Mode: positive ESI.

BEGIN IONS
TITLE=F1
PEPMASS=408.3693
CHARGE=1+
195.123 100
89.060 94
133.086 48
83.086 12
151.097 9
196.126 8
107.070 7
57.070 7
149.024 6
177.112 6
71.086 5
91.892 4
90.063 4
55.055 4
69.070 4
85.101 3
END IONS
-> [M+NH4]+ of C22H46O5; a weak lead is 2-[2-[2-(2-tetradecoxyethoxy)ethoxy]ethoxy]ethanol, CCCCCCCCCCCCCCOCCOCCOCCOCCO or something close to it. Class: Organooxygen compounds. Observed at 397 s.
Fragment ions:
m/z 57.070 C4H9+
m/z 71.086 C5H11+
m/z 83.086 C6H11+
m/z 107.070 C4H11O3+
m/z 151.097 C6H15O4+
m/z 195.123 C8H19O5+
Ranked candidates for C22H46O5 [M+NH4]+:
2-[2-[2-(2-tetradecoxyethoxy)ethoxy]ethoxy]ethanol, CCCCCCCCCCCCCCOCCOCCOCCOCCO: 62%
not listed: 38%

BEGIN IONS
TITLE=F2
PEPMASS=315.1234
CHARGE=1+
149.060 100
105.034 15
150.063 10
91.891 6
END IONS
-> [M+H]+ of C18H18O5, probably Diethylene glycol dibenzoate, O=C(OCCOCCOC(=O)c1ccccc1)c1ccccc1. Observed at 412 s.
Fragment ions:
m/z 105.034 C7H5O+ benzoyl
m/z 149.060 C9H9O2+ loss of C9H10O3
Ranked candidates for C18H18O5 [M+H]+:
Diethylene glycol dibenzoate, O=C(OCCOCCOC(=O)c1ccccc1)c1ccccc1: 84%
not listed: 16%

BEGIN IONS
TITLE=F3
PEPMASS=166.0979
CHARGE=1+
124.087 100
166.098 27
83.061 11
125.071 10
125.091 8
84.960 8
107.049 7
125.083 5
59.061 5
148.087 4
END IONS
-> C8H12N3O+; most likely C8H11N3O as [M+H]+. No structure assigned. Observed at 398 s.
Fragment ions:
m/z 59.061 C2H7N2+ loss of C6H5NO
m/z 83.061 C4H7N2+ loss of C4H5NO
m/z 107.049 C7H7O+ loss of CH5N3
m/z 124.087 C6H10N3+ loss of C2H2O
m/z 125.071 C6H9N2O+ loss of C2H3N
m/z 148.087 C8H10N3+ loss of H2O
m/z 166.098 C8H12N3O+ precursor
Ranked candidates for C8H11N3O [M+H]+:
N-(2,5-dimethylpyrimidin-4-yl)acetamide, CC(=O)Nc1nc(C)ncc1C (in silico): 9%
CC(=O)Nc1cnc(C)nc1C (in silico): 4%
CC(=O)Nc1nc(C)cnc1C (in silico): 4%
not listed: 83%

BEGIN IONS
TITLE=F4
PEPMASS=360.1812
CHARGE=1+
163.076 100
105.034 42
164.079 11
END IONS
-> [M+NH4]+ of C20H22O5; best candidate, uncertain: Di(propylene glycol) dibenzoate, CC(COCC(C)OC(=O)c1ccccc1)OC(=O)c1ccccc1. Class: Benzene and substituted derivatives. Observed at 403 s.
Fragment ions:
m/z 105.034 C7H5O+
m/z 163.076 C10H11O2+ loss of C10H15NO3
Ranked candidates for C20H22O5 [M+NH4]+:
Di(propylene glycol) dibenzoate, CC(COCC(C)OC(=O)c1ccccc1)OC(=O)c1ccccc1: 63%
2-(2-benzoyloxypropoxy)propyl benzoate, CC(COC(=O)c1ccccc1)OCC(C)OC(=O)c1ccccc1: 14%
2-(1-benzoyloxypropan-2-yloxy)propyl benzoate, CC(COC(=O)c1ccccc1)OC(C)COC(=O)c1ccccc1: 6%
3-(3-benzoyloxypropoxy)propyl benzoate, O=C(OCCCOCCCOC(=O)c1ccccc1)c1ccccc1: 4%
not listed: 13%

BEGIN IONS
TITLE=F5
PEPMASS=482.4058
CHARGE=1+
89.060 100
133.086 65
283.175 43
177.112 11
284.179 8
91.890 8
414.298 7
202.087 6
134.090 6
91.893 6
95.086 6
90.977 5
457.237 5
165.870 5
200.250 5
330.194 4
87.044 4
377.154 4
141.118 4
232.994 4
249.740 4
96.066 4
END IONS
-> C25H56NO7+; most likely C25H52O7 as [M+NH4]+. No structure assigned. Class: Organooxygen compounds. Observed at 404 s.
Fragment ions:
m/z 87.044 C4H7O2+
m/z 95.086 C7H11+
m/z 283.175 C12H27O7+ loss of C13H29N
Ranked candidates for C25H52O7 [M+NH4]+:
CCCCCCCCCCCCCOCCOCCOCCOCCOCCOCCO: 27%
CCCCCCCCCCCC(C)OCCOCCOCCOCCOCCOCCO (in silico): 8%
not listed: 65%

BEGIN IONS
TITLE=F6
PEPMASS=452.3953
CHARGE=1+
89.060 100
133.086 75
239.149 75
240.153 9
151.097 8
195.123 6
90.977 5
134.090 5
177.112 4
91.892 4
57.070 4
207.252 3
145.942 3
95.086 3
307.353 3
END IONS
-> Likely CCCCCCCCCCCCCCOCCOCCOCCOCCOCCO or a close isomer (C24H50O6, [M+NH4]+). Class: Organooxygen compounds. Observed at 396 s.
Fragment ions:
m/z 151.097 C6H15O4+
m/z 195.123 C8H19O5+
m/z 239.149 C10H23O6+
Ranked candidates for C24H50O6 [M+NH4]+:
CCCCCCCCCCCCCCOCCOCCOCCOCCOCCO: 74%
not listed: 26%

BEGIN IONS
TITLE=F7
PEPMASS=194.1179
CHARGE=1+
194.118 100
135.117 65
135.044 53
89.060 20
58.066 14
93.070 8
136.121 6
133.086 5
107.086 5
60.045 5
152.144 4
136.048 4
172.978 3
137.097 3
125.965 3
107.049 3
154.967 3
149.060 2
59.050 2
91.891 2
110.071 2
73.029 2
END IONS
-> Ion formula probably C11H16NO2+. Observed at 399 s.
Fragment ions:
m/z 58.066 C3H8N+ loss of C8H8O2
m/z 60.045 C2H6NO+ loss of C9H10O
m/z 93.070 C7H9+ loss of C4H7NO2
m/z 107.049 C7H7O+ loss of C4H9NO
m/z 107.086 C8H11+ loss of C3H5NO2
m/z 135.044 C8H7O2+ loss of C3H9N
m/z 135.117 C10H15+ loss of CHNO2
m/z 137.097 C9H13O+ loss of C2H3NO
m/z 194.118 C11H16NO2+ precursor
Ranked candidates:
(3-carboxyphenyl)methyl-trimethylazanium, C[N+](C)(C)Cc1cccc(C(=O)O)c1 as [M]+: 30%
(4-carboxyphenyl)methyl-trimethylazanium, C[N+](C)(C)Cc1ccc(C(=O)O)cc1 as [M]+: 17%
1,3-Benzodioxolylbutanamine, CCC(N)Cc1ccc2c(c1)OCO2 as [M+H]+: 7%
not listed: 46%

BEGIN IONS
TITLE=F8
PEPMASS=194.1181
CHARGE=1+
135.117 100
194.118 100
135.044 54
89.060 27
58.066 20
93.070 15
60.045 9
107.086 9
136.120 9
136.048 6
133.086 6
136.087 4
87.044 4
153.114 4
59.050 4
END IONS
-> Ion formula probably C11H16NO2+. Observed at 411 s.
Fragment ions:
m/z 58.066 C3H8N+ loss of C8H8O2
m/z 60.045 C2H6NO+ loss of C9H10O
m/z 93.070 C7H9+ loss of C4H7NO2
m/z 107.086 C8H11+ loss of C3H5NO2
m/z 135.044 C8H7O2+ loss of C3H9N
m/z 135.117 C10H15+ loss of CHNO2
m/z 194.118 C11H16NO2+ precursor
Ranked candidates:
(3-carboxyphenyl)methyl-trimethylazanium, C[N+](C)(C)Cc1cccc(C(=O)O)c1 as [M]+: 30%
(4-carboxyphenyl)methyl-trimethylazanium, C[N+](C)(C)Cc1ccc(C(=O)O)cc1 as [M]+: 17%
1,3-Benzodioxolylbutanamine, CCC(N)Cc1ccc2c(c1)OCO2 as [M+H]+: 7%
not listed: 46%

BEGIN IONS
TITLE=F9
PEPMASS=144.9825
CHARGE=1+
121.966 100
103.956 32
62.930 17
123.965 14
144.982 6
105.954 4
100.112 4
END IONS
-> Reads as inorganic or metal-containing ion. Observed at 417 s.

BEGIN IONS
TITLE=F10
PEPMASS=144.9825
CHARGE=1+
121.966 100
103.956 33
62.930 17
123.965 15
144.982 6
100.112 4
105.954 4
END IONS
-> Reads as inorganic or metal-containing ion. Observed at 406 s.

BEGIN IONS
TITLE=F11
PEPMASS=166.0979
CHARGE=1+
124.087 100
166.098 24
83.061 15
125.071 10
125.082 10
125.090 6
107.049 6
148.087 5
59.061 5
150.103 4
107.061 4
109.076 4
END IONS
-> C8H12N3O+; most likely C8H11N3O as [M+H]+. No structure assigned. Observed at 411 s.
Fragment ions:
m/z 59.061 C2H7N2+ loss of C6H5NO
m/z 83.061 C4H7N2+ loss of C4H5NO
m/z 107.049 C7H7O+ loss of CH5N3
m/z 124.087 C6H10N3+ loss of C2H2O
m/z 125.071 C6H9N2O+ loss of C2H3N
m/z 148.087 C8H10N3+ loss of H2O
m/z 166.098 C8H12N3O+ precursor
Ranked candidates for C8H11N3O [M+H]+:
N-(2,5-dimethylpyrimidin-4-yl)acetamide, CC(=O)Nc1nc(C)ncc1C (in silico): 9%
CC(=O)Nc1cnc(C)nc1C (in silico): 4%
CC(=O)Nc1nc(C)cnc1C (in silico): 4%
not listed: 83%

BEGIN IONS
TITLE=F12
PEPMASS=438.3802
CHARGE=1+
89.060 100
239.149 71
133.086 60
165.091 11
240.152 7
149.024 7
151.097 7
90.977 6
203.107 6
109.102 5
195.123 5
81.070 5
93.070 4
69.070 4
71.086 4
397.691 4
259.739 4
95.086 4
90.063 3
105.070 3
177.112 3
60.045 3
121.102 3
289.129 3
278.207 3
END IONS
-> C23H52NO6+; most likely C23H48O6 as [M+NH4]+. No structure assigned. Class: Organooxygen compounds. Observed at 398 s.
Fragment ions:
m/z 69.070 C5H9+
m/z 81.070 C6H9+
m/z 93.070 C7H9+
m/z 109.102 C8H13+
m/z 151.097 C6H15O4+
m/z 165.091 C10H13O2+
m/z 195.123 C8H19O5+
m/z 239.149 C10H23O6+ loss of C13H29N
Ranked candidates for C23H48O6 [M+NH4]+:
2-[2-[2-[2-(2-tridecoxyethoxy)ethoxy]ethoxy]ethoxy]ethanol, CCCCCCCCCCCCCOCCOCCOCCOCCOCCO: 13%
CCCCCCCCCCCC(C)OCCOCCOCCOCCOCCO (in silico): 8%
CCCCCCCC(CCCCC)OCCOCCOCCOCCOCCO: 3%
not listed: 76%

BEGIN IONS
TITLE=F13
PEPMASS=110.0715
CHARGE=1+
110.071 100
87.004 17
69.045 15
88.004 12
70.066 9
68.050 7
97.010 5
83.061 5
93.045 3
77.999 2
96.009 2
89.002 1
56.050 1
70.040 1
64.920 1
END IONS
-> Composition C5H8N3+; not identified further. A better scan would help confirm this. Observed at 405 s.

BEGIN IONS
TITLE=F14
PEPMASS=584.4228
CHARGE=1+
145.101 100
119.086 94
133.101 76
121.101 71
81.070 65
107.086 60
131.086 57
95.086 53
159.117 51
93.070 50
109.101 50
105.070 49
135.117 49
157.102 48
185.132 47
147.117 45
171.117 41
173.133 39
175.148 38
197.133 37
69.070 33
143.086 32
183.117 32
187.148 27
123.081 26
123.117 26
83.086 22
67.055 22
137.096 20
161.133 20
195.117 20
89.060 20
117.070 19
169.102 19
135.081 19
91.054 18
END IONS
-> Small ions: 173.133 C13H17+, 171.117 C13H15+, 169.102 C13H13+, 161.133 C12H17+, 159.117 C12H15+, 157.102 C12H13+, 147.117 C11H15+, 145.101 C11H13+, 143.086 C11H11+, 137.096 C9H13O+, 135.117 C10H15+, 135.081 C9H11O+, 133.101 C10H13+, 131.086 C10H11+, 123.117 C9H15+, 123.081 C8H11O+, 121.101 C9H13+, 119.086 C9H11+, 117.070 C9H9+, 109.101 C8H13+, 107.086 C8H11+, 105.070 C8H9+, 95.086 C7H11+, 93.070 C7H9+, 91.054 C7H7+, 89.060 C4H9O2+, 83.086 C6H11+, 81.070 C6H9+, 69.070 C5H9+, 67.055 C5H7+. Often a marker: 91.054 (benzyl or tropylium), 89.060 (polyethylene glycol unit); isomers are possible. No confident formula. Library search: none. Observed at 408 s.

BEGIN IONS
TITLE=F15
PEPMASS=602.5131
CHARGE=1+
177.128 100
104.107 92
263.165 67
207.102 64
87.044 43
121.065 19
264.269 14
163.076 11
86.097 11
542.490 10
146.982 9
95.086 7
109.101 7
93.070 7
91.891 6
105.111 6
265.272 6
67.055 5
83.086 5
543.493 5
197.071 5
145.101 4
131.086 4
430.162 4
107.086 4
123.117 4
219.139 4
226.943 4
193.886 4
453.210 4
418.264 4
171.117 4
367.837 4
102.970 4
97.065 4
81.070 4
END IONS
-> Small ions: 121.065 C8H9O+, 109.101 C8H13+, 104.107 C5H14NO+, 95.086 C7H11+, 93.070 C7H9+, 87.044 C4H7O2+, 86.097 C5H12N+, 83.086 C6H11+, 67.055 C5H7+. Often a marker: 104.107 (choline); isomers are possible. No confident formula. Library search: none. Observed at 412 s.

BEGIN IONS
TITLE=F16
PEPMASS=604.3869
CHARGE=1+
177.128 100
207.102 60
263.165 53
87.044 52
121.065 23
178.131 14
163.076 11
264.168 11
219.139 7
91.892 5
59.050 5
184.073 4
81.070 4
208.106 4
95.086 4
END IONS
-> [M+NH4]+ of C34H50O8, probably Cc1cc(CCC(=O)OCCOCCOCCOC(=O)CCc2cc(C)c(O)c(C(C)(C)C)c2)cc(C(C)(C)C)c1O. Class: Benzene and substituted derivatives. Observed at 401 s.
Fragment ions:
m/z 59.050 C3H7O+
m/z 87.044 C4H7O2+
m/z 121.065 C8H9O+
m/z 163.076 C10H11O2+
m/z 177.128 C12H17O+
m/z 207.102 C12H15O3+
m/z 219.139 C14H19O2+
m/z 263.165 C16H23O3+
Ranked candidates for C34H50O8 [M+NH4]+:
Cc1cc(CCC(=O)OCCOCCOCCOC(=O)CCc2cc(C)c(O)c(C(C)(C)C)c2)cc(C(C)(C)C)c1O: 84%
not listed: 16%

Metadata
Organism: Mus musculus
Acquired on: Q Exactive
Preparation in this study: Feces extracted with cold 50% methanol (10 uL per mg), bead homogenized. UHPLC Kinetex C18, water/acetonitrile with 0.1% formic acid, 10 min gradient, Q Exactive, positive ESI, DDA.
Method: C18 positive mode DDA Q Exactive
Material: feces
Data set: Maternal Infant Mouse Antibiotics
Accession: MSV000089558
